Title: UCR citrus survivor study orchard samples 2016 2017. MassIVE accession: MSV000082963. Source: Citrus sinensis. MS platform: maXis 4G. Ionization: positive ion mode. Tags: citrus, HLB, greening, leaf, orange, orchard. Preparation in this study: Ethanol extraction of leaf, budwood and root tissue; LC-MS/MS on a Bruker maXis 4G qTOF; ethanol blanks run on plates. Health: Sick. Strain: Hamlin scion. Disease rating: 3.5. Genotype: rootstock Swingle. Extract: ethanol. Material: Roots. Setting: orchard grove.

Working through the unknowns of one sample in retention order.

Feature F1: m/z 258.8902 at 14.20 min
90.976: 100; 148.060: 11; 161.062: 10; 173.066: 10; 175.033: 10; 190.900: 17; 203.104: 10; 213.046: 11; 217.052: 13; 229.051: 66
Reads as salt cluster ion (CH5O4Cl2Na3K+). A better scan would help confirm this.

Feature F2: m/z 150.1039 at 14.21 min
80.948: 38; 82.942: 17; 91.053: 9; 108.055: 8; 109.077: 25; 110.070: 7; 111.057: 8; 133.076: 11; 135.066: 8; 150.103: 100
Best ion formula, uncertain: C8H12N3+. A better scan would help confirm this.

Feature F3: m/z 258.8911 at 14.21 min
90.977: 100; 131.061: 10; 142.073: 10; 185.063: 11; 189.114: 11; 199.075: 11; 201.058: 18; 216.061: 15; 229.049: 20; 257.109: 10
Reads as salt cluster ion (CH5O4Cl2Na3K+). A better scan would help confirm this.

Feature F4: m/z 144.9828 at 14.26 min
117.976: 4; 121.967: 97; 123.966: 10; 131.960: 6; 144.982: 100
Reads as inorganic or metal-containing ion.

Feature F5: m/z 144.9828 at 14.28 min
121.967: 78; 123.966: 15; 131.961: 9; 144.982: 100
Reads as inorganic or metal-containing ion.

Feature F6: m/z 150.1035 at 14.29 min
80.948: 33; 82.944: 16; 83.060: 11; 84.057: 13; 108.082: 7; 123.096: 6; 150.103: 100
Best ion formula, uncertain: C8H12N3+. A better scan would help confirm this.

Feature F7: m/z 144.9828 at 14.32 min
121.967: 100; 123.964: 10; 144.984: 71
Reads as inorganic or metal-containing ion. A better scan would help confirm this.

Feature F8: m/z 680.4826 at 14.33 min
439.204: 28 <C26H32O4P+>; 495.264: 29 <C30H40O4P+>; 496.273: 12; 551.326: 35; 552.330: 13; 607.393: 41 <C38H56O4P+ (C4H11N lost)>; 608.397: 20; 663.451: 100 <C42H64O4P+ (NH3 lost)>; 664.458: 44 <C41H63NO4P+ (CH4 lost)>; 665.456: 14
Best ion formula, uncertain: C42H67NO4P+.

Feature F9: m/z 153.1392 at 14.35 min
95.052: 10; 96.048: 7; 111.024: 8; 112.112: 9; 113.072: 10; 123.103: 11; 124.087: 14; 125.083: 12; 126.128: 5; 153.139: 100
Best ion formula, uncertain: C9H17N2+. A better scan would help confirm this.

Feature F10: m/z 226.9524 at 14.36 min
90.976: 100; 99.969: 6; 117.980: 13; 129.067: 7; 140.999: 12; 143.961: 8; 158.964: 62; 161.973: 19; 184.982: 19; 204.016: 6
Reads as inorganic or metal-containing ion.

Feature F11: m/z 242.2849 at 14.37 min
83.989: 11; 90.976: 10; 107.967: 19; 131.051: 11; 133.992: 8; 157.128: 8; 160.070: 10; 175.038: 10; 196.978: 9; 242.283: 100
Best ion formula, uncertain: C16H36N+. A better scan would help confirm this.

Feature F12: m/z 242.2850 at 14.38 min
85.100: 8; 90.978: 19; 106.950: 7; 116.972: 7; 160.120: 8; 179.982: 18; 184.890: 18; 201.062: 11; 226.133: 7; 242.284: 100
Best ion formula, uncertain: C16H36N+. A better scan would help confirm this.

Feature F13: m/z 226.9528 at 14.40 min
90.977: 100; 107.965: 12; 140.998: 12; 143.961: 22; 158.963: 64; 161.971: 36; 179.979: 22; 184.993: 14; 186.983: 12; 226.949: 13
Reads as inorganic or metal-containing ion. A better scan would help confirm this.

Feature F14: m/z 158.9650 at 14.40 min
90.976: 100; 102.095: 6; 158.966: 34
Reads as salt cluster ion (C2H2O4Na3+).

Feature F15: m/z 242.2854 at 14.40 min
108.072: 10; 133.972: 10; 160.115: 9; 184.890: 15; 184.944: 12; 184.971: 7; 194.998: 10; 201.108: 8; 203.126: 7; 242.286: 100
Best ion formula, uncertain: C16H36N+. A better scan would help confirm this.

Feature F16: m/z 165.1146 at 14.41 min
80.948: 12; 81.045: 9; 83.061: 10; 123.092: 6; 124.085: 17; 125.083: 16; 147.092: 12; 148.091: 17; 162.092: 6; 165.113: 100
Best ion formula, uncertain: C8H13N4+. A better scan would help confirm this.

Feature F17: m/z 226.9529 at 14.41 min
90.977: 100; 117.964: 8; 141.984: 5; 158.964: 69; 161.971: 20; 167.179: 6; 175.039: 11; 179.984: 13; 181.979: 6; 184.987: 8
Reads as inorganic or metal-containing ion.

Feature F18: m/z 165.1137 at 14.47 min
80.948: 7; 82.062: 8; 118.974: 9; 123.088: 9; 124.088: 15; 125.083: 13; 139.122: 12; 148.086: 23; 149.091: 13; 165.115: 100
Ion formula C8H13N4+; adduct and structure open.

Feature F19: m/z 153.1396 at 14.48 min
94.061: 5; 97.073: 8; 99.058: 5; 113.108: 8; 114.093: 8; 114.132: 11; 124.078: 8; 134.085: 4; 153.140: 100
Best ion formula, uncertain: C9H17N2+. A better scan would help confirm this.

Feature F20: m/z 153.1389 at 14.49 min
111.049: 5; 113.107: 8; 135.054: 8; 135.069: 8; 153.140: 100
Best ion formula, uncertain: C9H17N2+.

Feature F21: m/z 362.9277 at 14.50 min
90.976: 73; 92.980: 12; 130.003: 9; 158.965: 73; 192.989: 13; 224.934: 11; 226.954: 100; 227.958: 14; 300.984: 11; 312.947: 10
Reads as inorganic or metal-containing ion.

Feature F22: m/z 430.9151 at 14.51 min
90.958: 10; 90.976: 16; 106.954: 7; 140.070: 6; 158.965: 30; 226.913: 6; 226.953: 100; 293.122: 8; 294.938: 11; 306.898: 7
Reads as inorganic or metal-containing ion.

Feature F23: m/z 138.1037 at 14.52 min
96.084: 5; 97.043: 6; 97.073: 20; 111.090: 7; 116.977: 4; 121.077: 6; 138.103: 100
Best ion formula, uncertain: C7H12N3+. A better scan would help confirm this.

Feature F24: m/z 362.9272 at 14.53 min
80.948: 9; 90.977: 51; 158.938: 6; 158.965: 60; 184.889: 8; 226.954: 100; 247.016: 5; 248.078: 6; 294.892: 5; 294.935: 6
Reads as inorganic or metal-containing ion.

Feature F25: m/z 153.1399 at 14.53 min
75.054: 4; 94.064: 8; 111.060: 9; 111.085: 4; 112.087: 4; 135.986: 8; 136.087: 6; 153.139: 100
Best ion formula, uncertain: C9H17N2+. A better scan would help confirm this.

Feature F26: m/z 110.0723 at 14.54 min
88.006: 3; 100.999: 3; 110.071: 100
Ion formula C5H8N3+; adduct and structure open. A better scan would help confirm this.

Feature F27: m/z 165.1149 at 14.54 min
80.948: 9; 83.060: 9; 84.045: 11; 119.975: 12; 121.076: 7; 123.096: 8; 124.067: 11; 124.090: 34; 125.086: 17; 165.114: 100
Best ion formula, uncertain: C8H13N4+. A better scan would help confirm this.

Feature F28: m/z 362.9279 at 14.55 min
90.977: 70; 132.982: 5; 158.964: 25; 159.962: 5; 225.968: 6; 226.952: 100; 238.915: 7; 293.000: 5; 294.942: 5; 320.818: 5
Reads as inorganic or metal-containing ion.

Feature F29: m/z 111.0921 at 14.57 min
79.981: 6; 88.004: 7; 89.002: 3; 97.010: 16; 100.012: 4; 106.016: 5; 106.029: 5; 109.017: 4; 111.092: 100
Best ion formula, uncertain: C6H11N2+. A better scan would help confirm this.

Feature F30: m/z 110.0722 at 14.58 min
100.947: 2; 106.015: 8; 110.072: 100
Best ion formula, uncertain: C5H8N3+. A better scan would help confirm this.

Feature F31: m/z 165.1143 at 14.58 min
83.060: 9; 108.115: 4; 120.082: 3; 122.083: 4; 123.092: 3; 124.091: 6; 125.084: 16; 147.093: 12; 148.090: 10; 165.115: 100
Best ion formula, uncertain: C8H13N4+. A better scan would help confirm this.

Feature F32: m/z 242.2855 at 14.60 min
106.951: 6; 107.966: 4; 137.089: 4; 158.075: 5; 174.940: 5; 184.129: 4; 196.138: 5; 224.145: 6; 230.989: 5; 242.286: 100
Best ion formula, uncertain: C16H36N+. A better scan would help confirm this.

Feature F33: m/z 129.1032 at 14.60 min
87.091: 17 <C4H11N2+ (C2H2O lost)>; 88.075: 10 <C4H10NO+ (C2H3N lost)>; 116.964: 3; 120.969: 4; 129.103: 100 <precursor>
Best ion formula, uncertain: C6H13N2O+.

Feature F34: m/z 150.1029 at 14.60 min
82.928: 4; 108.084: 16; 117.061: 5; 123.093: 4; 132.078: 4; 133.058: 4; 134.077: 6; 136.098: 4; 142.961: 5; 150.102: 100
Ion formula C8H12N3+; adduct and structure open. A better scan would help confirm this.
